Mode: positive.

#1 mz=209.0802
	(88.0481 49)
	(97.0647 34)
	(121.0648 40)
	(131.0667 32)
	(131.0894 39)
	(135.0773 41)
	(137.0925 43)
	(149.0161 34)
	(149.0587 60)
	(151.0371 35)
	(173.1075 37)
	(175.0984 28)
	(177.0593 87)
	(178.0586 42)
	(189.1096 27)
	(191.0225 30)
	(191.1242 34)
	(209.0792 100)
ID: Ion formula probably C11H13O4+. Much of the strong signal is not assigned to this ion. Retention time: 3.2 min.

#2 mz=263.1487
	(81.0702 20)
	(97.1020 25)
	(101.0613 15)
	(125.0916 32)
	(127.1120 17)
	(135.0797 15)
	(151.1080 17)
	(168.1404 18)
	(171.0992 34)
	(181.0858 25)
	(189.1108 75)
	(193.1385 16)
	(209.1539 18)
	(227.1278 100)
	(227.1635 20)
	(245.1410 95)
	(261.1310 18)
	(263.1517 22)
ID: Probably MG 9:1;O2, C12H22O6, as [M+H]+. Retention time: 3.1 min.

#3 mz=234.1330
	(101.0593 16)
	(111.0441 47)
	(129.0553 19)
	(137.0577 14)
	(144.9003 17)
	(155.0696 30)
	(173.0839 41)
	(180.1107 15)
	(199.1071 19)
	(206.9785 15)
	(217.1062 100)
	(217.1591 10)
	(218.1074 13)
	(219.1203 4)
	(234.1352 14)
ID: Tentatively Lactone G (AA-DEG), O=C1CCCCC(=O)OCCOCCO1 (C10H16O5, [M+NH4]+). This scan alone may not settle the call. Confidence 0.59. Retention time: 3.5 min.
Chance of each structure for C10H16O5 [M+NH4]+: Lactone G (AA-DEG), O=C1CCCCC(=O)OCCOCCO1: 0.59 | 6-(2-ethenoxyethoxy)-6-oxohexanoic acid, C=COCCOC(=O)CCCCC(=O)O: 0.03 | not listed: 0.38
Peak assignments: m/z 101.0593 C5H9O2+ | m/z 111.0441 C6H7O2+ | m/z 129.0553 C6H9O3+ | m/z 155.0696 C8H11O3+ (loss of C2H9NO2) | m/z 217.1062 C10H17O5+ (loss of NH3) | m/z 234.1352 precursor

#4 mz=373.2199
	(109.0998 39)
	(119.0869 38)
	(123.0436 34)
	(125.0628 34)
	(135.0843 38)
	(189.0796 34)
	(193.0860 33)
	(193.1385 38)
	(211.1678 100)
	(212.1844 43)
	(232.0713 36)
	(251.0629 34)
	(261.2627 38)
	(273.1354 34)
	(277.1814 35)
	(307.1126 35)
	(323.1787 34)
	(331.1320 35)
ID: Ion formula C19H33O7+; adduct and structure open. This scan alone may not settle the call. Much of the strong signal is not assigned to this ion. Retention time: 3.3 min.

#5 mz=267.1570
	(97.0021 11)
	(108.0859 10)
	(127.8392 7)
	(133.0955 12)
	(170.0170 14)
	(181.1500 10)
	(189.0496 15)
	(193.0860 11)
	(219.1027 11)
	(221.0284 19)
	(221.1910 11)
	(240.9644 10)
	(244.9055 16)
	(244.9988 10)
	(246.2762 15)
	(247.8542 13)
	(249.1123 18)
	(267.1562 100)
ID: Ion formula probably C15H23O4+. This scan alone may not settle the call. Much of the strong signal is not assigned to this ion. Retention time: 3.0 min.

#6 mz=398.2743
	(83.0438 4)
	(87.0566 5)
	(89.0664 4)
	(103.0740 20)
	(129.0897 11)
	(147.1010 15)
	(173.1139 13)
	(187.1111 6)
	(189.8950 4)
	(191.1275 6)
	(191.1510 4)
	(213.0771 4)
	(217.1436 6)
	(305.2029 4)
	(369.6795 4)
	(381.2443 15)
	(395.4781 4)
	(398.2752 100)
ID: Ion formula probably C18H40NO8+. This spectrum alone may not be enough to confirm it. Retention time: 3.6 min.

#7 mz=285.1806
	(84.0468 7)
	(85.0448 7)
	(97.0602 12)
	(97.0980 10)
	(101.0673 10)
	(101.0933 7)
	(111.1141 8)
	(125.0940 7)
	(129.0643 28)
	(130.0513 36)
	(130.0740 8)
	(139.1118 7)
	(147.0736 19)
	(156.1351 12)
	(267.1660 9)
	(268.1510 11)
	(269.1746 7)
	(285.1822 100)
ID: Likely formula C14H24N2O4 ([M+H]+, ion C14H25N2O4+). Retention time: 3.7 min.

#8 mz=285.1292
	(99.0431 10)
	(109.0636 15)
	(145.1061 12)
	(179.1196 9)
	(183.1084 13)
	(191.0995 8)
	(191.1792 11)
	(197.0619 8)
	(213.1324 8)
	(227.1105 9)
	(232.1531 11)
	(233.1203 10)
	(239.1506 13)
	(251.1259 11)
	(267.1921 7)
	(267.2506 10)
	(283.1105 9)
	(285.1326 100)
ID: Ion formula C12H22NaO6+; adduct and structure open. Another ion of the same compound would help confirm this. Retention time: 3.1 min.

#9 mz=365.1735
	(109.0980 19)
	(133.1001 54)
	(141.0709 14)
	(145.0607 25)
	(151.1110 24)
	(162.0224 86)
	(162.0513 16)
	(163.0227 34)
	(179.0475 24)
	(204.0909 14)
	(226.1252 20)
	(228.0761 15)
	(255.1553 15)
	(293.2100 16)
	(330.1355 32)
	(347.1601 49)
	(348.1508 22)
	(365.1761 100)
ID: Neutral losses: H2O to 347.1601, H2O + NH3 to 330.1355. Ranked ion formulas (unconfirmed): C15H29N2O6S+, score 0.53. Top candidate: [M+H]+ of C15H28N2O6S. Under C15H29N2O6S+: fragments: 347.1601 C15H27N2O5S+, 330.1355 C15H24NO5S+, 255.1553 C9H23N2O6+, 226.1252 C12H20NOS+, 162.0224 C5H8NO3S+, 151.1110 C10H15O+, 145.0607 C5H9N2O3+, 141.0709 C11H9+, 133.1001 C10H13+. Retention time: 3.2 min.

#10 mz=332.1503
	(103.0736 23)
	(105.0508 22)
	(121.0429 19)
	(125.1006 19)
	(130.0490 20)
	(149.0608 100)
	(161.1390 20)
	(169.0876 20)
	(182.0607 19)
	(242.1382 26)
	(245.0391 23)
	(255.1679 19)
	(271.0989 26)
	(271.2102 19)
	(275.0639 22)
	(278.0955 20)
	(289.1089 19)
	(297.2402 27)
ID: Ion formula probably C18H22NO5+. Much of the strong signal is not assigned to this ion. Retention time: 3.6 min.

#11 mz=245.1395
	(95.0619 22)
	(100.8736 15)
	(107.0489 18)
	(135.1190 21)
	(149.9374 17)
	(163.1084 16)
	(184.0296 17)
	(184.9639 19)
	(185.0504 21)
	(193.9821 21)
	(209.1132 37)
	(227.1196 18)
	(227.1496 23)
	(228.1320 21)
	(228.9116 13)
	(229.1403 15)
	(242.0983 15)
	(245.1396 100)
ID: Ion formula probably C12H21O5+. This scan alone may not settle the call. Much of the strong signal is not assigned to this ion. Retention time: 3.3 min.

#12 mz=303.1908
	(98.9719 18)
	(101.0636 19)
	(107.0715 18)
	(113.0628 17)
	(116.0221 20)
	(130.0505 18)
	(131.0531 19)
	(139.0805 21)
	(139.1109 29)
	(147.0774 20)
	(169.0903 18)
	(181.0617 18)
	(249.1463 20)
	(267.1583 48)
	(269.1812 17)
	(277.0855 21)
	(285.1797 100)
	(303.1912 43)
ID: Ion formula C14H27N2O5+; adduct and structure open. This scan alone may not settle the call. Much of the strong signal is not assigned to this ion. Retention time: 3.2 min.

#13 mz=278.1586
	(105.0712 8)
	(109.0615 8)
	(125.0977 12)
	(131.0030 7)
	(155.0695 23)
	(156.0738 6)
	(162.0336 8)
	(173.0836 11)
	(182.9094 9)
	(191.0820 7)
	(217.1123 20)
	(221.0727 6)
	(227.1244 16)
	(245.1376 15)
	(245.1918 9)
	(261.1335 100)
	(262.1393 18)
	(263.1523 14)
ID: Ranked ion formulas (unconfirmed): C12H24NO6+, score 0.51. Under C12H24NO6+: peaks explained: 261.1335 C12H21O6+, 105.0712 C8H9+. Retention time: 3.1 min.

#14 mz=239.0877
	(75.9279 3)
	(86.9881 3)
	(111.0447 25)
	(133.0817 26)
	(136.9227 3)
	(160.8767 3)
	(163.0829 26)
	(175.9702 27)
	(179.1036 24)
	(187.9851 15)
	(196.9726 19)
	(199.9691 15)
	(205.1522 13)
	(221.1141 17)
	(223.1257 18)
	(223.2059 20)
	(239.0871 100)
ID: Ion formula probably C10H16NaO5+. Another ion of the same compound would help confirm this. Much of the strong signal is not assigned to this ion. Retention time: 3.5 min.

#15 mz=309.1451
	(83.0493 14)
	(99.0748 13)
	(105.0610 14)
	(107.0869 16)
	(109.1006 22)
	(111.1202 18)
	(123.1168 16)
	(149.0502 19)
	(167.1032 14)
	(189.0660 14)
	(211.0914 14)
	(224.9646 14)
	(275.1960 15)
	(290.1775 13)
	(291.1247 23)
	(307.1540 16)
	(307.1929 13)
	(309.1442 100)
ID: Ion formula probably C15H21N2O5+. This scan alone may not settle the call. Retention time: 3.1 min.

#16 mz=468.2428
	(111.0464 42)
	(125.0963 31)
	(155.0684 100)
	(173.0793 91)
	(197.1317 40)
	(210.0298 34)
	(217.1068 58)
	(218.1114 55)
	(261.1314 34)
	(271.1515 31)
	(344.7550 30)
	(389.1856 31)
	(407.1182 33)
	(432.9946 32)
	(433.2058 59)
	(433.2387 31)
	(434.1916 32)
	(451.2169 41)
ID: Ion formula C20H38NO11+; adduct and structure open. This scan alone may not settle the call. Much of the strong signal is not assigned to this ion. Retention time: 3.6 min.

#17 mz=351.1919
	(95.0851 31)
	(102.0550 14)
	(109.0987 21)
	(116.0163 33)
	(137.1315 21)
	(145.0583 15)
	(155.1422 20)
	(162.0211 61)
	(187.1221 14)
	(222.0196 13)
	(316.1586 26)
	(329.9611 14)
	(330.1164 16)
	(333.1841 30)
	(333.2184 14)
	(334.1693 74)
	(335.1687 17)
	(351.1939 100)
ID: By mass alone: 102.0550 C4H8NO2+. Retention time: 3.2 min.

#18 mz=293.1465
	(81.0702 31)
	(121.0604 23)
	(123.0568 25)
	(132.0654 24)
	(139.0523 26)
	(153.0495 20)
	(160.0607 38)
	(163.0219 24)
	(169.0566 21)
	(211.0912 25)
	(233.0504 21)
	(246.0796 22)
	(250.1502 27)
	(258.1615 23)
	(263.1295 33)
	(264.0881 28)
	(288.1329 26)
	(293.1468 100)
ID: Ion formula C13H22N2NaO4+; adduct and structure open. Another ion of the same compound would help confirm this. Retention time: 3.2 min.

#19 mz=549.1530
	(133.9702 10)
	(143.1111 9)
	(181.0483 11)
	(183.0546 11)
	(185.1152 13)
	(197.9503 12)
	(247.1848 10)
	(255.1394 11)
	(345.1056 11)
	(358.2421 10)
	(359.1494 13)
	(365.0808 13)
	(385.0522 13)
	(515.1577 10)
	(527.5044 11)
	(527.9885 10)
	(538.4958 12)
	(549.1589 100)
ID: Ion formula probably C24H30NaO13+. Another ion of the same compound would help confirm this. Retention time: 3.4 min.

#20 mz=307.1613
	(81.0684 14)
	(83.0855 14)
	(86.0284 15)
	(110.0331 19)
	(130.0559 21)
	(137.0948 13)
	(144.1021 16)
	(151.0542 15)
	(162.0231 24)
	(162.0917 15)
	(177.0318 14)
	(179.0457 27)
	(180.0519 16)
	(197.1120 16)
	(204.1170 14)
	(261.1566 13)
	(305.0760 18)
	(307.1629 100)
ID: Likely formula C14H24N2O4 ([M+Na]+, ion C14H24N2NaO4+). Another ion of the same compound would help confirm this. Confidence 0.78. Retention time: 3.7 min.
Peak assignments: m/z 83.0855 C6H11+ | m/z 144.1021 C7H14NO2+ | m/z 151.0542 C12H7+ | m/z 162.0917 C10H12NO+ | m/z 261.1566 C13H22N2NaO2+ (loss of CH2O2) | m/z 307.1629 precursor

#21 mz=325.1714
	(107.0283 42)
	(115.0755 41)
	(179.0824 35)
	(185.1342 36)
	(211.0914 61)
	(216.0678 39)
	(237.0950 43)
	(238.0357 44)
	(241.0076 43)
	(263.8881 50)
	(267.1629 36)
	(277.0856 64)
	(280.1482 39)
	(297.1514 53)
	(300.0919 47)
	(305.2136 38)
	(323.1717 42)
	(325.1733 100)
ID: Ion formula probably C14H26N2NaO5+. Another ion of the same compound would help confirm this. Much of the strong signal is not assigned to this ion. Retention time: 3.3 min.

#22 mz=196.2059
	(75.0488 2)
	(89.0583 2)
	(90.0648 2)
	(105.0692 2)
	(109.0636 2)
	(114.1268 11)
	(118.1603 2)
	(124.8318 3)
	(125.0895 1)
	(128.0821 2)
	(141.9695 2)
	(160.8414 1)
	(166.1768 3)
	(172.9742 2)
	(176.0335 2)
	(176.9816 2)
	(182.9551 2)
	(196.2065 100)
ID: Tentatively N,N-Dicyclohexylmethylamine, CN(C1CCCCC1)C1CCCCC1 (C13H25N, [M+H]+). Retention time: 3.0 min.

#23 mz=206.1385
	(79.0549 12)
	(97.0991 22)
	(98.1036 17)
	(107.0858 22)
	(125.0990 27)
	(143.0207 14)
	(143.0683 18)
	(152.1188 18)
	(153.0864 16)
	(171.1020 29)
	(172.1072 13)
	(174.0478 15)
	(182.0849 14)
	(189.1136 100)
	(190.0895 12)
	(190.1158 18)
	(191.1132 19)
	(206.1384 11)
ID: Ion formula C9H20NO4+; adduct and structure open. Much of the strong signal is not assigned to this ion. Retention time: 3.2 min.

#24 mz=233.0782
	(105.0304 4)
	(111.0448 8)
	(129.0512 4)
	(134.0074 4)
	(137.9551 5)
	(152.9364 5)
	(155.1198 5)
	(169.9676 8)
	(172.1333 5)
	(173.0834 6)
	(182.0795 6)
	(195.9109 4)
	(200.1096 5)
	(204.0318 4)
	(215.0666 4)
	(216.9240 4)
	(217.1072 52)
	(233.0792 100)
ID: Ion formula C11H14NaO4+; adduct and structure open. Another ion of the same compound would help confirm this. Retention time: 3.4 min.

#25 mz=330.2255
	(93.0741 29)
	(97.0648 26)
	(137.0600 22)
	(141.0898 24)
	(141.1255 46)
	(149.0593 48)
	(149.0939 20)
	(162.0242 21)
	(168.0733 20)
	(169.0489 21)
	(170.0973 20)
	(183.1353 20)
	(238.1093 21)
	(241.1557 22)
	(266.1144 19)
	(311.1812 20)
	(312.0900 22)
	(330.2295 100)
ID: Ion formula probably C17H32NO5+. This scan alone may not settle the call. Much of the strong signal is not assigned to this ion. Retention time: 3.5 min.

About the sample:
Organism: Homo sapiens
Instrument: maXis
Method: C18 positive ESI, maXis Q-TOF
Time: week 8
Material: skin swab, Armpit
Treatment: personal products resumed
Clinical group: healthy
Data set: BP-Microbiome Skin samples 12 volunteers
